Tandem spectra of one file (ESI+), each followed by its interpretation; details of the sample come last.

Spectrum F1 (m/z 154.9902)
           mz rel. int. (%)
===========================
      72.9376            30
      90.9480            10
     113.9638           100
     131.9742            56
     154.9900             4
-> Reads as inorganic or metal-containing ion. Estimated probability 0.80. Observed at 6.4 min.

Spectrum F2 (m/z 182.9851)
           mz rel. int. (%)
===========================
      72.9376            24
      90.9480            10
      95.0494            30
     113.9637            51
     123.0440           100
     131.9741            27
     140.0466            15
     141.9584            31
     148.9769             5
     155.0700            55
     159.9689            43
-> Reads as iron adduct ion (FeC5H7N2O2+). Estimated probability 0.88. Observed at 6.4 min.

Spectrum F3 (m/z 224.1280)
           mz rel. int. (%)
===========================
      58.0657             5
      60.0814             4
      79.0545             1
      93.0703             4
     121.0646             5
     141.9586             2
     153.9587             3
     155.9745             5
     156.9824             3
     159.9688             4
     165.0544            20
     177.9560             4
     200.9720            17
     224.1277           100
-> Best ion formula, uncertain: C12H18NO3+. Estimated probability 0.66. Observed at 6.4 min.
Assigned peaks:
  224.1277: C12H18NO3+ (precursor)
  165.0544: C9H9O3+ (loss of C3H9N)
  121.0646: C8H9O+
  93.0703: C7H9+
  79.0545: C6H7+
  60.0814: C3H10N+
  58.0657: C3H8N+

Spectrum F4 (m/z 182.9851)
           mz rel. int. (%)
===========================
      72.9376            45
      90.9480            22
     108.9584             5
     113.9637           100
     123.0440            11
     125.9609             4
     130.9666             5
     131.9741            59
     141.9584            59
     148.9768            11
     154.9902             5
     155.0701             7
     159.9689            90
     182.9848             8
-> Reads as inorganic or metal-containing ion. Estimated probability 0.80. Observed at 6.6 min.

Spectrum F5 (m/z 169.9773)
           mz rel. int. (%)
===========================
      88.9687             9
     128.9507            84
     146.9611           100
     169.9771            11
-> Reads as inorganic or metal-containing ion. Estimated probability 0.80. Observed at 6.7 min.

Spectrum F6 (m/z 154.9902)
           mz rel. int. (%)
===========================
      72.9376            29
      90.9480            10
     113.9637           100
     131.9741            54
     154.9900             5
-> Reads as inorganic or metal-containing ion. Estimated probability 0.80. Observed at 6.7 min.

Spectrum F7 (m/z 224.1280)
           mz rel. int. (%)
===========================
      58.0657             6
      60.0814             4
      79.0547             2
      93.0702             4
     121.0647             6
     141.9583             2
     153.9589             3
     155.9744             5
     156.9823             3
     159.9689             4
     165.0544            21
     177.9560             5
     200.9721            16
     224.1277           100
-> Best ion formula, uncertain: C12H18NO3+. Estimated probability 0.66. Observed at 6.8 min.
Assigned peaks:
  224.1277: C12H18NO3+ (precursor)
  165.0544: C9H9O3+ (loss of C3H9N)
  121.0647: C8H9O+
  93.0702: C7H9+
  79.0547: C6H7+
  60.0814: C3H10N+
  58.0657: C3H8N+

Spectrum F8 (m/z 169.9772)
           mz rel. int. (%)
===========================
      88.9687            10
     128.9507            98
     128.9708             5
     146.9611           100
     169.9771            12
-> Reads as inorganic or metal-containing ion. Estimated probability 0.80. Observed at 6.9 min.

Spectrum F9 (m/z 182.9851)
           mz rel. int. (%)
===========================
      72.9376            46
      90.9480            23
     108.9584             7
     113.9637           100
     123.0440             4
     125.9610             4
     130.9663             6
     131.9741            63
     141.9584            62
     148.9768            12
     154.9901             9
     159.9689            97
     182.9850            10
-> Reads as inorganic or metal-containing ion. Estimated probability 0.80. Observed at 6.9 min.

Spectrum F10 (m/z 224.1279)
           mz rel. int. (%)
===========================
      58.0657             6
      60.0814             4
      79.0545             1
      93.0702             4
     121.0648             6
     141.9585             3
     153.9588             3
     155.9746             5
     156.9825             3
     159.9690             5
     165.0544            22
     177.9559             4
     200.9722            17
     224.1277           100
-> Best ion formula, uncertain: C12H18NO3+. Estimated probability 0.66. Observed at 7.0 min.
Assigned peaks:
  224.1277: C12H18NO3+ (precursor)
  165.0544: C9H9O3+ (loss of C3H9N)
  121.0648: C8H9O+
  93.0702: C7H9+
  79.0545: C6H7+
  60.0814: C3H10N+
  58.0657: C3H8N+

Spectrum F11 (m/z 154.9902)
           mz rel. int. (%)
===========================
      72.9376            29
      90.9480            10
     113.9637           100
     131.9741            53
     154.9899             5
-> Reads as inorganic or metal-containing ion. Estimated probability 0.80. Observed at 7.1 min.

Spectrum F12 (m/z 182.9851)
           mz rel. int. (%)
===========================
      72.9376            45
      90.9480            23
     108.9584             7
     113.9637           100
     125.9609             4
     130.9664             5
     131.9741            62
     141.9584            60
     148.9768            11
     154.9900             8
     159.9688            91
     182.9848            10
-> Reads as inorganic or metal-containing ion. Estimated probability 0.80. Observed at 7.1 min.

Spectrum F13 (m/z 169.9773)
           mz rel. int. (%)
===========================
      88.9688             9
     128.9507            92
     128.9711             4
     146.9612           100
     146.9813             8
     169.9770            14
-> Reads as inorganic or metal-containing ion. Estimated probability 0.80. Observed at 7.3 min.

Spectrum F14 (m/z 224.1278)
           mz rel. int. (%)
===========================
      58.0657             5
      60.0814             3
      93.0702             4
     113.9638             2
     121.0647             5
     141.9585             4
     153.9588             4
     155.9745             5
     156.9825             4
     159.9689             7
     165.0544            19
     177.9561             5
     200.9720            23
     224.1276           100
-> Best ion formula, uncertain: C12H18NO3+. Observed at 7.3 min.

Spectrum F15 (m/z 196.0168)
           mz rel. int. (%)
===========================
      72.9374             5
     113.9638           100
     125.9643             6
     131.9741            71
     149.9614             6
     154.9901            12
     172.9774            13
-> Reads as inorganic or metal-containing ion. Estimated probability 0.80. Observed at 7.4 min.

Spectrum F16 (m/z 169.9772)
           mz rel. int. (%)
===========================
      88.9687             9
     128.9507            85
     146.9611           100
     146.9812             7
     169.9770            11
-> Reads as inorganic or metal-containing ion. Estimated probability 0.80. Observed at 7.5 min.

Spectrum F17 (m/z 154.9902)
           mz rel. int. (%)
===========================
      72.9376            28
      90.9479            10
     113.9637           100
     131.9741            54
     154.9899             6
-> Reads as inorganic or metal-containing ion. Estimated probability 0.80. Observed at 7.5 min.

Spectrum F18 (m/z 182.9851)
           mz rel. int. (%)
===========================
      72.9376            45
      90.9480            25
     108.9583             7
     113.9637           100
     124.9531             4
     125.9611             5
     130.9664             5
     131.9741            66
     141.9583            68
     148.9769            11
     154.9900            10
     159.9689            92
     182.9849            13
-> Reads as inorganic or metal-containing ion. Estimated probability 0.80. Observed at 7.5 min.

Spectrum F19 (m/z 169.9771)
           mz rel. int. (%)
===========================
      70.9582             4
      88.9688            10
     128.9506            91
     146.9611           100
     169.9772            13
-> Reads as inorganic or metal-containing ion. Estimated probability 0.80. Observed at 7.7 min.

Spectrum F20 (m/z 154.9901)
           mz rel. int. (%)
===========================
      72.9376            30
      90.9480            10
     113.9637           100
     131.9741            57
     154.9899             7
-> Reads as inorganic or metal-containing ion. Estimated probability 0.80. Observed at 7.7 min.

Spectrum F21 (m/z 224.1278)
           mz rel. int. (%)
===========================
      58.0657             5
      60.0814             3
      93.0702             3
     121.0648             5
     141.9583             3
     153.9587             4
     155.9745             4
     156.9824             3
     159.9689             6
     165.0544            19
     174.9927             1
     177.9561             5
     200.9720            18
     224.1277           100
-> Best ion formula, uncertain: C12H18NO3+. Observed at 7.7 min.

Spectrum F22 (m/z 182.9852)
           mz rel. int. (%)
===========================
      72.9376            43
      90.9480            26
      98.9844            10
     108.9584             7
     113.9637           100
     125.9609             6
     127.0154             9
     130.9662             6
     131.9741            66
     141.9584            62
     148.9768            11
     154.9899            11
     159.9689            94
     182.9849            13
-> Reads as inorganic or metal-containing ion. Estimated probability 0.80. Observed at 7.9 min.

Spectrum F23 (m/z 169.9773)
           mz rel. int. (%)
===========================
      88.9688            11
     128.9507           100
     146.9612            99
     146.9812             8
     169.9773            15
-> Reads as inorganic or metal-containing ion. Estimated probability 0.80. Observed at 7.9 min.

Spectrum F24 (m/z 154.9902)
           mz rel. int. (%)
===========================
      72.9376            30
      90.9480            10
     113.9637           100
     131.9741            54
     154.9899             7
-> Reads as inorganic or metal-containing ion. Estimated probability 0.80. Observed at 8.0 min.

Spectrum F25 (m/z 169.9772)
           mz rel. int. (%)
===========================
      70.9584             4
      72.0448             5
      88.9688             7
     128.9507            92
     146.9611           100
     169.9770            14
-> Reads as inorganic or metal-containing ion. Estimated probability 0.80. Observed at 8.1 min.

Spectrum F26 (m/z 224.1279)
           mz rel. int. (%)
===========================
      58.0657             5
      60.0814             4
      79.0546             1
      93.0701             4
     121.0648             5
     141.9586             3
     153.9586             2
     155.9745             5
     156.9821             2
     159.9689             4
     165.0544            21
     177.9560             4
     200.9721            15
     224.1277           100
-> Best ion formula, uncertain: C12H18NO3+. Estimated probability 0.66. Observed at 8.1 min.
Assigned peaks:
  224.1277: C12H18NO3+ (precursor)
  165.0544: C9H9O3+ (loss of C3H9N)
  121.0648: C8H9O+
  93.0701: C7H9+
  79.0546: C6H7+
  60.0814: C3H10N+
  58.0657: C3H8N+

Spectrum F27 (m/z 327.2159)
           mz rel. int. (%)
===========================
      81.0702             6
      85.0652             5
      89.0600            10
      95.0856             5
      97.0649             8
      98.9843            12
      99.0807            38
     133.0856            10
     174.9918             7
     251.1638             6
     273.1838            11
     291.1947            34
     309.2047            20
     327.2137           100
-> Neutral losses: H2O to 309.2047, 2 H2O to 291.1947, 3 H2O to 273.1838. Fragments with one fitting formula: 133.0856 C6H13O3+, 99.0807 C6H11O+, 97.0649 C6H9O+, 95.0856 C7H11+, 89.0600 C4H9O2+, 85.0652 C5H9O+, 81.0702 C6H9+. Possible markers: 133.0856 (polyethylene glycol unit), 89.0600 (polyethylene glycol unit). No confident formula. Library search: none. Observed at 8.1 min.

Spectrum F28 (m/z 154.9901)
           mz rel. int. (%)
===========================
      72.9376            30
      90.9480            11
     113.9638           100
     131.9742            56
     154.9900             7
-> Reads as inorganic or metal-containing ion. Estimated probability 0.80. Observed at 8.2 min.

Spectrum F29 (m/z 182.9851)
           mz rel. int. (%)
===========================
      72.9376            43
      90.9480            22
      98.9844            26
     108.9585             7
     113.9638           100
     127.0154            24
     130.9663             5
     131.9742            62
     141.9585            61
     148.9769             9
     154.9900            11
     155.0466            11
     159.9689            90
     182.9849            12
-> Reads as iron adduct ion (FeC5H7N2O2+). Estimated probability 0.93. Observed at 8.2 min.

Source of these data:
Organism or sample type: Solanum cladotrichum
Mass spectrometer: Q Exactive Plus
Preparation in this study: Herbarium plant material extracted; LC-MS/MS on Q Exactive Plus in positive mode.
Material: herbarium plant specimen
Method: positive mode, Q Exactive Plus
Study: RFA Herbarium Solanum samples 2018
MassIVE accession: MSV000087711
